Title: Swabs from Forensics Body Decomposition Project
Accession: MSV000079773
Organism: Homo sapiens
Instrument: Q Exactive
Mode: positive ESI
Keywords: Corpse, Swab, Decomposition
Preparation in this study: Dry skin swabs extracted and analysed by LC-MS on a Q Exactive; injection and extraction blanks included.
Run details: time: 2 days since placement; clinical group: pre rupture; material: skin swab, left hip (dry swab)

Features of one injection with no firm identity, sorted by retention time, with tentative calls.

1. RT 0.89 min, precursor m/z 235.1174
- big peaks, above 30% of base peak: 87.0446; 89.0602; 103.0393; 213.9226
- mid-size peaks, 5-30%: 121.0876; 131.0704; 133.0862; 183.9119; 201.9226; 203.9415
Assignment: Likely formula C10H18O6 ([M+H]+, ion C10H19O6+).
Peaks:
  m/z 87.0446 C4H7O2+
  m/z 89.0602 C4H9O2+
  m/z 103.0393 C4H7O3+
  m/z 131.0704 C6H11O3+

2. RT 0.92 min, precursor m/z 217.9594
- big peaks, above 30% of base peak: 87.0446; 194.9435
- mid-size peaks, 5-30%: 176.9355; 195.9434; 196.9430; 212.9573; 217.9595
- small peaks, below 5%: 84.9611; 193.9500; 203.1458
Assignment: Reads as inorganic or metal-containing ion. A better scan would help confirm this.

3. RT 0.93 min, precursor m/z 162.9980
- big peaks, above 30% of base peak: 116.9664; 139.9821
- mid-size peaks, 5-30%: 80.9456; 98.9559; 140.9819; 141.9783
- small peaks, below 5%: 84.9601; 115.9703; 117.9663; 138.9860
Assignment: Reads as inorganic or metal-containing ion.

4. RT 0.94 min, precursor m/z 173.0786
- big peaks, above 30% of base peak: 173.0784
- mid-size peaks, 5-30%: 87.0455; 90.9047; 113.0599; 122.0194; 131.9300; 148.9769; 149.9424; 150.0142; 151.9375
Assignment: Best ion formula, uncertain: C6H14NaO4+. The call may need more than this one scan.

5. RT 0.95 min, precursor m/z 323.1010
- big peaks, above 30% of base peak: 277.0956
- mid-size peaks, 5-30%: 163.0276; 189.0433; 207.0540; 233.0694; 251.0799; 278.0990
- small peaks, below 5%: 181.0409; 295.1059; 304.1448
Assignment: Reads as metal adduct ion.

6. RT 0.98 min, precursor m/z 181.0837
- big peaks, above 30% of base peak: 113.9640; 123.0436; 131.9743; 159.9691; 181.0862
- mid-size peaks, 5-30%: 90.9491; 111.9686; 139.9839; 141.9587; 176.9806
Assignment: Best ion formula, uncertain: C8H14NaO3+. The call may need more than this one scan. Some main peaks are unassigned, so the spectrum may be mixed.

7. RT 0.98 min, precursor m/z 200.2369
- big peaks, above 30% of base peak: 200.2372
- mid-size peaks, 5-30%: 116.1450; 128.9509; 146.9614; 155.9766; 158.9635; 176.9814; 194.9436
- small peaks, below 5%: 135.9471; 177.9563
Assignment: Reads as inorganic or metal-containing ion.

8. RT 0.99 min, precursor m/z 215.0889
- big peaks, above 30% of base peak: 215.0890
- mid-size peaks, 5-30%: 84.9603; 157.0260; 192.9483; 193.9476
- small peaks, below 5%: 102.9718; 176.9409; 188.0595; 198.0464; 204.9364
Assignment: Best ion formula, uncertain: C8H16NaO5+. This ion alone may not settle the call.

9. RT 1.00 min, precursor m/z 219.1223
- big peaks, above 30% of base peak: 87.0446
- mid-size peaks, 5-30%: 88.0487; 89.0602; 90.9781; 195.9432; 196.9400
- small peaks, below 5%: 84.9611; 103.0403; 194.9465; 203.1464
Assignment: Best ion formula, uncertain: C10H19O5+.
Peaks:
  m/z 87.0446 C4H7O2+
  m/z 89.0602 C4H9O2+

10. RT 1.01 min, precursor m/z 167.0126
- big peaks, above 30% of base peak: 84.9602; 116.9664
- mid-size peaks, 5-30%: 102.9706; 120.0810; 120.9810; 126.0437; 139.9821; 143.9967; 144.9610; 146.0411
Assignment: Reads as inorganic or metal-containing ion.

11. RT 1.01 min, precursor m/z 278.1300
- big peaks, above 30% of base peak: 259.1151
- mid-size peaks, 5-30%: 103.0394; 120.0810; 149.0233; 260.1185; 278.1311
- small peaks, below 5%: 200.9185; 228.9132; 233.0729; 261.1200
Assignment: Small ions: 120.0810 C8H10N+. No confident formula. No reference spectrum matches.

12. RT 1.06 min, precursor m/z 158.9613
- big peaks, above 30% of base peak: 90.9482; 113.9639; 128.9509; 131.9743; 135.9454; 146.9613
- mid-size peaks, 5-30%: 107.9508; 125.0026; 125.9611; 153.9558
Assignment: Reads as inorganic or metal-containing ion.

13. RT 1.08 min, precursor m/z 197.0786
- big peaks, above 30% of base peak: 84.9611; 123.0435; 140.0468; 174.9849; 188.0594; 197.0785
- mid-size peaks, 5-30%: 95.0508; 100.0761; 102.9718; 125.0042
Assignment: Best ion formula, uncertain: C8H14NaO4+. A better scan would help confirm this. Some main peaks are unassigned, so the spectrum may be mixed.

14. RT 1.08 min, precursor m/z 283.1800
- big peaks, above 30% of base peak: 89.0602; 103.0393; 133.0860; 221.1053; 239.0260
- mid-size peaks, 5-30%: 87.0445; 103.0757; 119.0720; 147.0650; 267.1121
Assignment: Small ions: 103.0757 C5H11O2+, 89.0602 C4H9O2+. No confident formula. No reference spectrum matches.

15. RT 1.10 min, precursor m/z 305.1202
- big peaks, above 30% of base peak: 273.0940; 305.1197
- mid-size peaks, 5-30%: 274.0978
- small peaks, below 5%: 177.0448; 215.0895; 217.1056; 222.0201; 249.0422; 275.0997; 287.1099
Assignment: Likely formula C11H22O8 ([M+Na]+, ion C11H22NaO8+).
Peaks:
  m/z 273.0940 C10H18NaO7+ (CH4O lost)
  m/z 305.1197 C11H22NaO8+ (precursor)

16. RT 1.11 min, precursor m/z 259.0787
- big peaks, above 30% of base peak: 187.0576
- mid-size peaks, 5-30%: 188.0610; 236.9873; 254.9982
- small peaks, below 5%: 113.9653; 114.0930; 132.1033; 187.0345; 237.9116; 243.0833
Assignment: Tentative formulas, best first: C15H15O2S+ (score 0.23, explains 30%). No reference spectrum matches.

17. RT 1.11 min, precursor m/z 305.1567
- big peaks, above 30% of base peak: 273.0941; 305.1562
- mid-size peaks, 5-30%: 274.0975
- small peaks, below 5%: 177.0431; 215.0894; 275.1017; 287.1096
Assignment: Best ion formula, uncertain: C12H26NaO7+.

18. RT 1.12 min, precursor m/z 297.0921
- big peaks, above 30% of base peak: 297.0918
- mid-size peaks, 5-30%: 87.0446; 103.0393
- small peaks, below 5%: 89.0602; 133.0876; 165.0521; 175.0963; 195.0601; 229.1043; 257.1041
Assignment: Small ions: 103.0393 C4H7O3+, 89.0602 C4H9O2+, 87.0446 C4H7O2+. Tentative formulas, best first: C9H17N2O9+ (score 0.30, explains 60%). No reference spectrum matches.

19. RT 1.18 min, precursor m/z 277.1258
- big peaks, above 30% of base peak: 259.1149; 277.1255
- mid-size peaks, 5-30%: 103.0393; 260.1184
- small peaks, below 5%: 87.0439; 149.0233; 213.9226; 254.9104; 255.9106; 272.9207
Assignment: Likely formula C10H22O7 ([M+Na]+, ion C10H22NaO7+).
Candidates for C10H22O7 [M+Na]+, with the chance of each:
  Dipentaerythritol, OCC(CO)(CO)COCC(CO)(CO)CO: 10%
  other: 90%
Peaks:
  m/z 103.0393 C4H7O3+
  m/z 259.1149 C10H20NaO6+ (H2O lost)
  m/z 277.1255 C10H22NaO7+ (precursor)

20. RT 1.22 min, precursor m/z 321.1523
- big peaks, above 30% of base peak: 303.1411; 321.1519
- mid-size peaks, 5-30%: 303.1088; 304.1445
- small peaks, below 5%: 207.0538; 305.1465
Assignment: Precursor loses H2O to 303.1411. Tentative formulas, best first: C18H25O3S+ (score 0.65, explains 52%). The first would be C18H24O3S as [M+H]+. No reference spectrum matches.

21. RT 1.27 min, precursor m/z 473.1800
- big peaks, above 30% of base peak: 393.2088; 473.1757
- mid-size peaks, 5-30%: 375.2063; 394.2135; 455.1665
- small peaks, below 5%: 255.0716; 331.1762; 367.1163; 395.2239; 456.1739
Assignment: No confident formula. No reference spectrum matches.

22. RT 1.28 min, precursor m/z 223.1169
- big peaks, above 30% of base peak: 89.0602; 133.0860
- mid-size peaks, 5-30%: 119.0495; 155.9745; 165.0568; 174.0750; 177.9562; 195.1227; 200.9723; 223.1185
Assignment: Likely formula C9H18O6 ([M+H]+, ion C9H19O6+).
Candidates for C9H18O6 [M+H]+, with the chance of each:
  2-[2-[2-(2-hydroxyethoxy)ethoxy]ethoxy]ethyl formate, O=COCCOCCOCCOCCO: 44%
  other: 56%
Peaks:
  m/z 89.0602 C4H9O2+
  m/z 119.0495 C8H7O+
  m/z 195.1227 C8H19O5+ (CO lost)
  m/z 223.1185 C9H19O6+ (precursor)

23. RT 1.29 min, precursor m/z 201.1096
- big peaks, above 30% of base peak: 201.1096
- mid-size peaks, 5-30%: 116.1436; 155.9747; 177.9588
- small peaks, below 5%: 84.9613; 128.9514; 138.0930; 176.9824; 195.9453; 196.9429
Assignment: No confident formula. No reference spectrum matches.

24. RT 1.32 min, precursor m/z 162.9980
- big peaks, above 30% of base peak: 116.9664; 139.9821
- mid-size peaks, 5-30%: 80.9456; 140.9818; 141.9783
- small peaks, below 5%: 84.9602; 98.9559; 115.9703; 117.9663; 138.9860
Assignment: Reads as inorganic or metal-containing ion.

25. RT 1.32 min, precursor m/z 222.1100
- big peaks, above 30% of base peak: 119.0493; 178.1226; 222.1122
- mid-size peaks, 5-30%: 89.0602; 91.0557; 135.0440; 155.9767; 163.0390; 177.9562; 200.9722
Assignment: Small ions: 89.0602 C4H9O2+. No confident formula. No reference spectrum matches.

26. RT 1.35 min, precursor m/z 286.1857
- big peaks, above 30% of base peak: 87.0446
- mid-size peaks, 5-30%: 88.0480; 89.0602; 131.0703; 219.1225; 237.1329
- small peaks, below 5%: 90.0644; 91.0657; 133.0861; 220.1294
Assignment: Likely formula C11H24O7 ([M+NH4]+, ion C11H28NO7+).
Candidates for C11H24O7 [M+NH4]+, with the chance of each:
  COC(O)COCCOCCOCCOCCO: 15%
  other: 85%
Peaks:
  m/z 87.0446 C4H7O2+
  m/z 89.0602 C4H9O2+
  m/z 131.0703 C6H11O3+
  m/z 219.1225 C10H19O5+ (CH9NO2 lost)
  m/z 237.1329 C10H21O6+ (CH7NO lost)

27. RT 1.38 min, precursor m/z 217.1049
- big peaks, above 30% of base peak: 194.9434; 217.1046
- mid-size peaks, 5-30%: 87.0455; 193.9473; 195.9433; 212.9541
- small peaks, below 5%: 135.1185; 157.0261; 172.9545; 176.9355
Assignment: Reads as inorganic or metal-containing ion.

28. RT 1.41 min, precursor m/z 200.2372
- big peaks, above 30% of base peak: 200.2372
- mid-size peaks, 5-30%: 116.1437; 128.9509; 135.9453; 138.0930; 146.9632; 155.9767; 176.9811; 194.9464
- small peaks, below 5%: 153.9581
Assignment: Reads as inorganic or metal-containing ion.

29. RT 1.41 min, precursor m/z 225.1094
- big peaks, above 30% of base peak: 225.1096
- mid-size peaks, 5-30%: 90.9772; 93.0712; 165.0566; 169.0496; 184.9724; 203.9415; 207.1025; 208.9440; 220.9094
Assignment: No confident formula. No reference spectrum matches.

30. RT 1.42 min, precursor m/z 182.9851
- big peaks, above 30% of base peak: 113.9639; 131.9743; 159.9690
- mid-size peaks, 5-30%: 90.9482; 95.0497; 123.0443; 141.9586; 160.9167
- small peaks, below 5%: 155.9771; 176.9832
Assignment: Reads as inorganic or metal-containing ion.

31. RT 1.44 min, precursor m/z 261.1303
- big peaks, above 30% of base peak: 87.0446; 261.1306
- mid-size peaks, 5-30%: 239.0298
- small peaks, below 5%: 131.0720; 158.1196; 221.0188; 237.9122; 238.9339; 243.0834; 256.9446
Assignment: Tentatively pentaethylene glycol, OCCOCCOCCOCCOCCO or a related isomer (C10H22O6, [M+Na]+). This ion alone may not settle the call.
Peaks:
  m/z 87.0446 C4H7O2+
  m/z 261.1306 C10H22NaO6+ (precursor)

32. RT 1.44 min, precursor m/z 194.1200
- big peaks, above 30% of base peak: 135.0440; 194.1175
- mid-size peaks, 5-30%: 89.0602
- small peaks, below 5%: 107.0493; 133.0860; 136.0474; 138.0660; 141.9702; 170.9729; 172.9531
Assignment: Small ions: 89.0602 C4H9O2+. No confident formula. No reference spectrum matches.

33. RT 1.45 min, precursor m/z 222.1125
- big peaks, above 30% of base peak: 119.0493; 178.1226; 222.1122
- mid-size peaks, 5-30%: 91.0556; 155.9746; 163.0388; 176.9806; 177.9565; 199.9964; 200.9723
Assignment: Ion formula C12H16NO3+; adduct and structure open.

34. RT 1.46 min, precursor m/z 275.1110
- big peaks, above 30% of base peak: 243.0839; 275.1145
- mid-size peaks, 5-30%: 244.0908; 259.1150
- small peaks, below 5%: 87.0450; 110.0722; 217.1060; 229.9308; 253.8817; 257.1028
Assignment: Tentative formulas, best first: C16H19O2S+ (score 0.56, explains 51%). The first would be C16H18O2S as [M+H]+. Assuming C16H19O2S+: fragment formulas: 243.0839 C15H15OS+, 217.1060 C14H17S+, 87.0450 C4H7O2+. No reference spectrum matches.
